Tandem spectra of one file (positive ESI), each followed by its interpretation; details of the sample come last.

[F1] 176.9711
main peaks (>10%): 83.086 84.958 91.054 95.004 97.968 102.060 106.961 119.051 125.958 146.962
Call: Formula: undetermined. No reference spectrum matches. RT = 129 s

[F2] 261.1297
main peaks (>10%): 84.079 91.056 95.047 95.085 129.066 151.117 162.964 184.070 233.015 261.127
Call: Fragments with one fitting formula: 95.085 C7H11+. Formula: undetermined. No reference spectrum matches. RT = 135 s

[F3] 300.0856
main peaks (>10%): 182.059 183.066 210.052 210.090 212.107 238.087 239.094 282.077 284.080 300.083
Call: The ion is C16H14NO5+. A better scan would help confirm this. RT = 132 s

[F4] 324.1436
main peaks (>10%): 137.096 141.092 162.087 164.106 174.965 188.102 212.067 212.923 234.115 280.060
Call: Ion formula probably C16H22NO6+. RT = 135 s

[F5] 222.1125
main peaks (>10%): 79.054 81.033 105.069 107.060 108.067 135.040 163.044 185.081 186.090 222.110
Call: Ion formula probably C12H16NO3+. Some main peaks are unassigned, so the spectrum may be mixed. RT = 132 s

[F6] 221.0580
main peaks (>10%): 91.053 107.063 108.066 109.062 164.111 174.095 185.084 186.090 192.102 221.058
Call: Ion formula probably C10H10ClN4+. The call may need more than this one scan. Some main peaks are unassigned, so the spectrum may be mixed. RT = 135 s

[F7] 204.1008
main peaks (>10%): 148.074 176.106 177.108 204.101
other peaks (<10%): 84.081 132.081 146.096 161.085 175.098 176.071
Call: Likely formula C12H13NO2 ([M+H]+, ion C12H14NO2+). Class: Indoles and derivatives. RT = 133 s.
Possible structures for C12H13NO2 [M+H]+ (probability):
- 1-ethyl-5-hydroxy-2-methylindole-3-carbaldehyde, CCn1c(C)c(C=O)c2cc(O)ccc21 (37%)
- none of these (63%)
Peak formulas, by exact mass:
- 176.106 = C11H14NO+ (CO lost)
- 204.101 = C12H14NO2+ precursor

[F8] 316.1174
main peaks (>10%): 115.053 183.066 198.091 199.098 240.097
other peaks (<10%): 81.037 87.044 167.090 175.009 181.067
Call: Ion formula probably C17H18NO5+. RT = 137 s

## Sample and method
Acquired on: maXis
Run type: blank
Dataset: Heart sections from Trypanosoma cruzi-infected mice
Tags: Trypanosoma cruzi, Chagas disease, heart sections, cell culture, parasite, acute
